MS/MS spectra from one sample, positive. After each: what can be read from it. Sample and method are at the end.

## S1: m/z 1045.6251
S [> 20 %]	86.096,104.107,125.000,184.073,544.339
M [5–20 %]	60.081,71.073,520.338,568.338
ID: Small ions: 104.107 C5H14NO+, 86.096 C5H12N+, 60.081 C3H10N+. Retention time: 7.3 min.

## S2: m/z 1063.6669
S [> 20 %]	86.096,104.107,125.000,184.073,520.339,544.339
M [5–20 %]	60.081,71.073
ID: Best ion formula, uncertain: C54H101N2O14P2+. This ion alone may not settle the call. Confidence 0.51. Retention time: 7.3 min.
Peaks:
  184.073 C5H15NO4P+
  125.000 C2H6O4P+
  104.107 C5H14NO+
  86.096 C5H12N+
  60.081 C3H10N+

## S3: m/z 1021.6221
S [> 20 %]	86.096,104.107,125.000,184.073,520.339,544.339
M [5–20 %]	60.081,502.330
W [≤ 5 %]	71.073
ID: Small ions: 104.107 C5H14NO+, 86.096 C5H12N+, 60.081 C3H10N+. Retention time: 7.3 min.

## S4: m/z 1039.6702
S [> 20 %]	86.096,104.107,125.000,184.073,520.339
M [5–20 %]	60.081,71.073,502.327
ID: Best ion formula, uncertain: C52H101N2O14P2+. Class: Glycerophospholipids. Confidence 0.80. Retention time: 7.3 min.
Peaks:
  502.327 C26H49NO6P+
  184.073 C5H15NO4P+
  125.000 C2H6O4P+
  104.107 C5H14NO+
  86.096 C5H12N+
  60.081 C3H10N+

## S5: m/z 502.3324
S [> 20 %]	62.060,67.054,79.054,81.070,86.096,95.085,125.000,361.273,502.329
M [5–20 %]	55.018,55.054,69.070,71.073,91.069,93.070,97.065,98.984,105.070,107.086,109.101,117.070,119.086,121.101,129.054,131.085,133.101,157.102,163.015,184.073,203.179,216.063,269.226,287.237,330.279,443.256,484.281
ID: Small ions: 157.102 C12H13+, 133.101 C10H13+, 131.085 C10H11+, 129.054 C6H9O3+, 121.101 C9H13+, 119.086 C9H11+, 117.070 C9H9+, 109.101 C8H13+, 107.086 C8H11+, 105.070 C8H9+, 97.065 C6H9O+, 95.085 C7H11+, 93.070 C7H9+, 86.096 C5H12N+, 81.070 C6H9+, 79.054 C6H7+, 69.070 C5H9+, 67.054 C5H7+, 62.060 C2H8NO+, 55.054 C4H7+, 55.018 C3H3O+. Retention time: 7.3 min.

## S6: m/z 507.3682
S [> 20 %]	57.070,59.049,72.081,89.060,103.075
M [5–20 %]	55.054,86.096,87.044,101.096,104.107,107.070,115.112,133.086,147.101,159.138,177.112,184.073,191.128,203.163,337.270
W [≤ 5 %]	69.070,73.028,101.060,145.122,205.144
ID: Best ion formula, uncertain: C30H51O6+. This spectrum alone may not be enough to confirm it. Confidence 0.64. Retention time: 7.4 min.
Peaks:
  205.144 C10H21O4+
  203.163 C11H23O3+
  191.128 C9H19O4+
  184.073 C9H12O4+•
  159.138 C9H19O2+
  147.101 C7H15O3+
  145.122 C8H17O2+
  115.112 C7H15O+
  107.070 C4H11O3+
  103.075 C5H11O2+
  101.096 C6H13O+
  101.060 C5H9O2+
  87.044 C4H7O2+
  73.028 C3H5O2+
  69.070 C5H9+
  59.049 C3H7O+
  57.070 C4H9+
  55.054 C4H7+

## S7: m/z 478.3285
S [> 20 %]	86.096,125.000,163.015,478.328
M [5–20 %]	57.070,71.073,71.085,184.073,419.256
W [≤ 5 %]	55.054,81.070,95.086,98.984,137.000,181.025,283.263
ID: Probably LPC 16:0, C24H50NO7P, as [M+H-H2O]+. Confidence 0.80. Retention time: 7.5 min.
Peaks:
  478.328 C24H49NO6P+ (precursor)
  419.256 C21H40O6P+ (loss of C3H9N)
  283.263 C18H35O2+ (loss of C6H14NO4P)
  184.073 C5H15NO4P+
  181.025 C5H10O5P+
  163.015 C5H8O4P+
  137.000 C3H6O4P+
  125.000 C2H6O4P+
  98.984 H4O4P+
  95.086 C7H11+
  86.096 C5H12N+
  81.070 C6H9+
  71.085 C5H11+
  57.070 C4H9+
  55.054 C4H7+

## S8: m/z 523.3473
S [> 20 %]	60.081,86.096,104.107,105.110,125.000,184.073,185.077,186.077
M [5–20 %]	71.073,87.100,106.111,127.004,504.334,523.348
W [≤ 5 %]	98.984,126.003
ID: A weak lead: LPC 17:2, C25H48NO7P, [M+NH4]+. Confidence 0.60. Retention time: 7.3 min.
Peaks:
  523.348 C25H52N2O7P+ (precursor)
  184.073 C5H15NO4P+
  125.000 C2H6O4P+
  104.107 C5H14NO+
  98.984 H4O4P+
  86.096 C5H12N+
  60.081 C3H10N+

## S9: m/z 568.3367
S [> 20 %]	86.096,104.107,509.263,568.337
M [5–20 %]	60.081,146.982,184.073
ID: A weak lead: LPC 20:3, C28H52NO7P, [M+Na]+. Confidence 0.63. Retention time: 7.5 min.
Peaks:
  568.337 C28H52NNaO7P+ (precursor)
  509.263 C25H43NaO7P+ (loss of C3H9N)
  146.982 C2H5NaO4P+
  104.107 C5H14NO+
  86.096 C5H12N+
  60.081 C3H10N+

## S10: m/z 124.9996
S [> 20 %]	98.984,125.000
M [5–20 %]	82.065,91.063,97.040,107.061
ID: Best ion formula, uncertain: C2H6O4P+. Possibly formed in the source. Confidence 0.65. Retention time: 7.5 min.
Peaks:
  125.000 C2H6O4P+ (precursor)
  98.984 H4O4P+ (loss of C2H2)

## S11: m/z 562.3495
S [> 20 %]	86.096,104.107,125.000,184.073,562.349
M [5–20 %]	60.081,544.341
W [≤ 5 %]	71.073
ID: Probably PC 20:2, C28H52NO8P, as [M+H]+. Confidence 0.83. Retention time: 7.4 min.
Peaks:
  562.349 C28H53NO8P+ (precursor)
  544.341 C28H51NO7P+ (loss of H2O)
  184.073 C5H15NO4P+
  125.000 C2H6O4P+
  104.107 C5H14NO+
  86.096 C5H12N+
  60.081 C3H10N+

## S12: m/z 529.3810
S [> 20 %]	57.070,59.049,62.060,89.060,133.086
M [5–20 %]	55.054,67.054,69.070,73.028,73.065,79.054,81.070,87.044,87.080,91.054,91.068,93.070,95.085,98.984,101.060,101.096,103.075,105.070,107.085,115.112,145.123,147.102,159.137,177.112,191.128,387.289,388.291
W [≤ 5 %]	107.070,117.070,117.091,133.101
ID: Small ions: 159.137 C9H19O2+, 147.102 C7H15O3+, 145.123 C8H17O2+, 133.086 C6H13O3+, 115.112 C7H15O+, 107.085 C8H11+, 105.070 C8H9+, 103.075 C5H11O2+, 101.096 C6H13O+, 101.060 C5H9O2+, 95.085 C7H11+, 93.070 C7H9+, 91.054 C7H7+, 89.060 C4H9O2+, 87.080 C5H11O+, 87.044 C4H7O2+, 81.070 C6H9+, 79.054 C6H7+, 73.065 C4H9O+, 73.028 C3H5O2+, 69.070 C5H9+, 67.054 C5H7+, 62.060 C2H8NO+, 59.049 C3H7O+, 57.070 C4H9+, 55.054 C4H7+. Retention time: 7.4 min.

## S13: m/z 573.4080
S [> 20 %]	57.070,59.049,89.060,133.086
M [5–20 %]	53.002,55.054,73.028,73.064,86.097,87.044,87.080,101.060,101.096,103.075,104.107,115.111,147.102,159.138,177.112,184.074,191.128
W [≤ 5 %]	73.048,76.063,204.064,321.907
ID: Best ion formula, uncertain: C30H57N2O8+. This ion alone may not settle the call. Confidence 0.52. Retention time: 7.4 min.
Peaks:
  191.128 C9H19O4+
  159.138 C9H19O2+
  147.102 C7H15O3+
  115.111 C7H15O+
  104.107 C5H14NO+
  103.075 C5H11O2+
  101.096 C6H13O+
  101.060 C5H9O2+
  87.080 C5H11O+
  87.044 C4H7O2+
  86.097 C5H12N+
  73.064 C4H9O+
  73.028 C3H5O2+
  59.049 C3H7O+
  57.070 C4H9+
  55.054 C4H7+
  53.002 C3HO+

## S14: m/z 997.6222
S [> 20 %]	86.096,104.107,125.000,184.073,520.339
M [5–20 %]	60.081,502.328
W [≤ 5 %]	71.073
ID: Small ions: 104.107 C5H14NO+, 86.096 C5H12N+, 60.081 C3H10N+. Retention time: 7.3 min.

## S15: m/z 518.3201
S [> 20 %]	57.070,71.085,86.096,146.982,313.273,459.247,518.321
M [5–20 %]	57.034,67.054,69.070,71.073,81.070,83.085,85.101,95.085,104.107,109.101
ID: Probably LPC 16:0, C24H50NO7P, as [M+Na]+. Confidence 0.73. Retention time: 7.4 min.
Peaks:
  518.321 C24H50NNaO7P+ (precursor)
  459.247 C21H41NaO7P+ (loss of C3H9N)
  313.273 C19H37O3+
  146.982 C2H5NaO4P+
  109.101 C8H13+
  104.107 C5H14NO+
  95.085 C7H11+
  86.096 C5H12N+
  85.101 C6H13+
  83.085 C6H11+
  81.070 C6H9+
  71.085 C5H11+
  69.070 C5H9+
  67.054 C5H7+
  57.070 C4H9+
  57.034 C3H5O+

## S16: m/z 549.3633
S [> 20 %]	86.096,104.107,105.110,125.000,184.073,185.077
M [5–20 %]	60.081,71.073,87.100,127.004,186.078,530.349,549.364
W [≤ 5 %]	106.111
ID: Small ions: 104.107 C5H14NO+, 86.096 C5H12N+, 60.081 C3H10N+. Retention time: 7.5 min.

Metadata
Source: Mus musculus
Acquired on: Q Exactive
Preparation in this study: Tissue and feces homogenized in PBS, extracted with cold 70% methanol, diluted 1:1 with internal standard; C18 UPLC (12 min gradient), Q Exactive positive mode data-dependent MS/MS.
Sample metadata: extract: 70% methanol; material: blood serum
Study: BAAT knockout mouse metabolome
Repository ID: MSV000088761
